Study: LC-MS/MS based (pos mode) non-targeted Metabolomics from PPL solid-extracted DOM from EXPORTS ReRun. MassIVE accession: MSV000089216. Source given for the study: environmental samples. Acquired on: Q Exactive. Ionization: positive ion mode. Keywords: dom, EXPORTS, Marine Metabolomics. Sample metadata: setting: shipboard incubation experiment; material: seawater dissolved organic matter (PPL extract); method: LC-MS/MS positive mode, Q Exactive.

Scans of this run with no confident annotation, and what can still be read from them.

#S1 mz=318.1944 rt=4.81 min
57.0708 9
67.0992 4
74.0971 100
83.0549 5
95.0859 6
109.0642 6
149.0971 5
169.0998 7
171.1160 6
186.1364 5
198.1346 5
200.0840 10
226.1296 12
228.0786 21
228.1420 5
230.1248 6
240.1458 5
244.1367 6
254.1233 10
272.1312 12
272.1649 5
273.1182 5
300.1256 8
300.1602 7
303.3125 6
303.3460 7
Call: By mass alone: 95.0859 C7H11+, 74.0971 C4H12N+.

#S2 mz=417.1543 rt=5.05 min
57.0706 49 C4H9+
71.0862 71 C5H11+
74.0971 100
83.0496 32 C5H7O+
93.0705 24 C7H9+
109.0648 29 C7H9O+
114.0913 26
133.1011 21 C10H13+
145.1009 21 C11H13+
149.0231 42 C8H5O3+
159.0802 21 C11H11O+
173.0960 23 C12H13O+
195.1170 22 C15H15+
197.0962 22 C14H13O+
211.1117 29 C15H15O+
213.0911 21 C14H13O2+
215.1073 24 C14H15O2+
217.8635 23
217.8890 57
225.1278 25 C16H17O+
227.1066 24 C15H15O2+
229.1226 25 C15H17O2+
239.1058 23
241.1219 29
253.1229 22 C17H17O2+
267.1373 32
281.1530 24
295.1312 25
309.1473 24
313.1422 22
327.1587 25
337.1433 25
355.1529 47
373.1652 33 C21H25O6+ (loss of CO2)
383.1473 23
401.1602 29
Call: Tentative composition C22H25O8+. Another ion of the same compound would help confirm this. Confidence 0.66.

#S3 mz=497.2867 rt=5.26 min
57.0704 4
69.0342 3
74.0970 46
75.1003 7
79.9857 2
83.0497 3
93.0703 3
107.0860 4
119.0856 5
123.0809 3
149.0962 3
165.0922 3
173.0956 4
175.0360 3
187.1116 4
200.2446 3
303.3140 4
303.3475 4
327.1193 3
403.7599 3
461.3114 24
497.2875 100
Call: Losses from the precursor: HCl to 461.3114. By mass alone: 149.0962 C10H13O+, 123.0809 C8H11O+, 119.0856 C9H11+, 107.0860 C8H11+, 93.0703 C7H9+, 83.0497 C5H7O+, 74.0970 C4H12N+, 57.0704 C4H9+.

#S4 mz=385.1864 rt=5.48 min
57.0707 3 C4H9+
59.0499 16 C3H7O+
60.0531 3
74.0971 23
75.1003 3
95.0494 4 C6H7O+
105.0704 3 C8H9+
109.0652 3 C7H9O+
109.1011 3 C8H13+
114.0918 3
117.0915 4 C6H13O2+
119.0855 4 C9H11+
121.0650 3 C8H9O+
143.0858 4 C11H11+
145.1010 5 C11H13+
151.0758 4 C9H11O2+
157.1020 3 C12H13+
159.1167 3 C12H15+
171.1170 3 C13H15+
173.0968 3 C12H13O+
175.1116 4 C12H15O+
185.1336 3 C14H17+
187.1127 3 C13H15O+
195.1181 4 C15H15+
207.1180 3 C16H15+
209.1333 3 C16H17+
213.1282 3
221.1328 3 C17H17+
237.1293 4
239.1080 3 C16H15O2+
295.2101 5
311.1649 4
321.1483 3
339.1597 4
349.2101 20
385.1874 100 C19H29O8+ precursor
Call: Tentative composition C19H29O8+. Another ion of the same compound would help confirm this. Confidence 0.67.

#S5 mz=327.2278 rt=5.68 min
67.0550 10 C5H7+
71.0861 8 C5H11+
74.0971 11 C4H12N+
85.0650 7 C5H9O+
88.1125 37 C5H14N+
95.0496 36 C6H7O+
98.9846 10
105.0700 6 C8H9+
110.0603 14 C6H8NO+
112.0761 16 C6H10NO+
121.1012 6 C9H13+
128.0711 6 C6H10NO2+
133.1010 7 C10H13+
135.0806 6 C9H11O+
157.1010 9 C12H13+
159.1173 7 C12H15+
169.1013 7 C13H13+
170.1540 73 C10H20NO+
183.1170 9 C14H15+
193.1014 6
195.1168 7 C15H15+
197.0958 7
197.1646 48 C11H21N2O+
198.1489 100 C11H20NO2+
203.1066 8
209.1324 6 C16H17+
211.1122 7
211.1476 6
218.2194 21
225.0918 6
239.1431 7
240.1227 8
281.1174 6
281.1530 12
309.1505 7
309.2165 16
Call: Likely formula C17H30N2O4 ([M+H]+, ion C17H31N2O4+). Confidence 0.80.

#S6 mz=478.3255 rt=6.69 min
57.0706 9 C4H9+
74.0970 100 C4H12N+
217.9581 13
280.1716 3
303.3214 3
478.3255 42 C24H45N3NaO5+ precursor
Call: Likely formula C24H45N3O5 ([M+Na]+, ion C24H45N3NaO5+). Another ion of the same compound would help confirm this. Confidence 0.84.

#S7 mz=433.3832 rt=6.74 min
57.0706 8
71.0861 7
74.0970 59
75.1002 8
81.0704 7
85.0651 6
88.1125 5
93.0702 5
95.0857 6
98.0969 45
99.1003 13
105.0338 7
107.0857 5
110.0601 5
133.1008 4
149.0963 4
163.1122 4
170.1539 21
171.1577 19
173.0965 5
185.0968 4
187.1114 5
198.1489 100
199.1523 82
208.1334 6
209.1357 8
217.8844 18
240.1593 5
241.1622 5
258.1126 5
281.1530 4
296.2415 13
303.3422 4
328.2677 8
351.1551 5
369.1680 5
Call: By mass alone: 170.1539 C10H20NO+, 98.0969 C6H12N+, 95.0857 C7H11+, 88.1125 C5H14N+, 85.0651 C5H9O+, 81.0704 C6H9+, 74.0970 C4H12N+, 71.0861 C5H11+.

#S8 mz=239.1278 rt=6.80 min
57.0342 8 C3H5O+
57.0704 6 C4H9+
59.0498 100 C3H7O+
81.0700 8 C6H9+
83.0498 31 C5H7O+
85.0288 7 C4H5O2+
93.0703 7 C7H9+
105.0338 92 C7H5O+
107.0862 7 C8H11+
109.1012 8 C8H13+
119.0857 12 C9H11+
133.1010 7 C10H13+
135.0798 8
137.0600 6 C8H9O2+
137.0962 7 C9H13O+
139.0756 15 C8H11O2+
151.1110 12
153.0917 10 C9H13O2+ (loss of C4H6O2)
155.0856 7 C12H11+ (loss of CH8O4)
161.0962 8 C11H13O+ (loss of C2H6O3)
163.0752 53 C10H11O2+ (loss of C3H8O2)
165.0907 8 C10H13O2+ (loss of C3H6O2)
175.1122 8 C12H15O+ (loss of CH2O2 + H2O)
179.1062 24 C11H15O2+ (loss of C2H4O2)
181.0851 10
183.1176 11
193.1022 10
193.1215 9
195.1165 7
197.0967 7
197.1169 41 C11H17O3+ (loss of C2H2O)
197.1341 6
211.1118 13
221.1156 10
221.1530 7
239.1276 16 C13H19O4+ precursor
Call: Likely formula C13H18O4 ([M+H]+, ion C13H19O4+). Confidence 0.80.

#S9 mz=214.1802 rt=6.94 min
53.0393 8 C4H5+
55.0549 15 C4H7+
57.0705 11 C4H9+
67.0548 30 C5H7+
69.0705 23 C5H9+
71.0497 42 C4H7O+
71.0861 9 C5H11+
79.0549 10 C6H7+
81.0704 71 C6H9+
83.0496 13 C5H7O+
83.0860 8 C6H11+
90.9037 14
91.0547 14 C7H7+
93.0702 8 C7H9+
95.0495 17 C6H7O+
95.0860 32 C7H11+
97.0654 8 C6H9O+
99.0806 6 C6H11O+
105.0446 8
105.0702 20 C8H9+
107.0858 8 C8H11+
119.0857 23 C9H11+ (loss of C3H13NO2)
121.1012 16 C9H13+ (loss of C3H11NO2)
123.1168 16 C9H15+ (loss of C3H9NO2)
131.9297 33
141.0004 34
147.1169 36 C11H15+ (loss of CH9NO2)
149.9404 77
158.0266 14
164.1430 8 C11H18N+ (loss of CH6O2)
165.1274 14 C11H17O+ (loss of CH7NO)
167.9509 7
172.9563 7
182.1539 25 C11H20NO+ (loss of CH4O)
197.1536 15 C12H21O2+ (loss of NH3)
214.1801 100 C12H24NO2+ precursor
Call: Likely formula C12H23NO2 ([M+H]+, ion C12H24NO2+). Confidence 0.91.
Ranked candidates for C12H23NO2 [M+H]+: methyl 11-aminoundec-9-enoate, COC(=O)CCCCCCCC=CCN (0.23) | none of these (0.77)

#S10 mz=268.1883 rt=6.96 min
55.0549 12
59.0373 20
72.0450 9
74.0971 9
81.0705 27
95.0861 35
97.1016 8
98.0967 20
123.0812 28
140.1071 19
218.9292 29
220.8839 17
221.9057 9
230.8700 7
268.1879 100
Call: By mass alone: 98.0967 C6H12N+, 97.1016 C7H13+, 72.0450 C3H6NO+.

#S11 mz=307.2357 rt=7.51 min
69.0705 4 C5H9+
81.0705 8 C6H9+
91.0552 5 C7H7+
93.0705 5 C7H9+
95.0863 4 C7H11+
105.0700 6 C8H9+
107.0858 7 C8H11+
109.0652 5 C7H9O+
119.0864 6 C9H11+
121.1008 7 C9H13+
123.0805 5 C8H11O+
133.1014 9 C10H13+
145.1010 9 C11H13+
147.1173 5 C11H15+
157.1011 5 C12H13+
159.1174 10 C12H15+
161.0959 4 C11H13O+
171.1167 4
173.1325 5 C13H17+
175.1105 4 C10H16NaO+
185.1325 4
187.1113 8
187.1497 5
201.1277 5
205.1232 5
215.1424 5
220.0496 12
220.0758 6
229.1235 7
243.1380 6
247.1326 5
261.1511 5
261.1852 5
271.1683 5
289.1804 8
307.2358 100 C16H32N2NaO2+ precursor
Call: Likely formula C16H32N2O2 ([M+Na]+, ion C16H32N2NaO2+). Another ion of the same compound would help confirm this. Confidence 0.83.

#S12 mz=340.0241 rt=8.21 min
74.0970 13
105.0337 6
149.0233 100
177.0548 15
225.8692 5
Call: By mass alone: 149.0233 C8H5O3+, 74.0970 C4H12N+. Possible markers: 149.0233 (phthalate).

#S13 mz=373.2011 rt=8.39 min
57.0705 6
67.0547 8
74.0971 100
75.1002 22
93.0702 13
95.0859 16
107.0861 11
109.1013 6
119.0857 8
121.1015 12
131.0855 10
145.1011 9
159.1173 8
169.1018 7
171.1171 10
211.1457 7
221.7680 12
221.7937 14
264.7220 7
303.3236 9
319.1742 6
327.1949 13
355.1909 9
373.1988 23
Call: Tentative composition C22H29O5+. Much of the strong signal is not assigned to this ion.

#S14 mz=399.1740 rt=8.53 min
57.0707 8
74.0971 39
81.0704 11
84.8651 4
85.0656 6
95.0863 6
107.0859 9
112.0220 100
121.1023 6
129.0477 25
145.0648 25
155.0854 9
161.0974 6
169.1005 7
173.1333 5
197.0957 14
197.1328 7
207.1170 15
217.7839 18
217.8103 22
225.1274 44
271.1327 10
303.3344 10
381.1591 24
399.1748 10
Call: By mass alone: 173.1333 C13H17+, 145.0648 C10H9O+, 107.0859 C8H11+, 81.0704 C6H9+, 74.0971 C4H12N+. Tentative formulas, best first: C22H27N2O3S+ (score 0.34, explains 53%).

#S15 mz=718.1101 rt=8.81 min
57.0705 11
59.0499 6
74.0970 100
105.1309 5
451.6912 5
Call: By mass alone: 74.0970 C4H12N+. Tentative formulas, best first: C27H28NO22+ (score 0.39, explains 50%).

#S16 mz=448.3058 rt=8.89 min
57.0705 11 C4H9+
74.0970 100 C4H12N+
303.3371 4
Call: Tentative composition C26H42NO5+. Confidence 0.66.
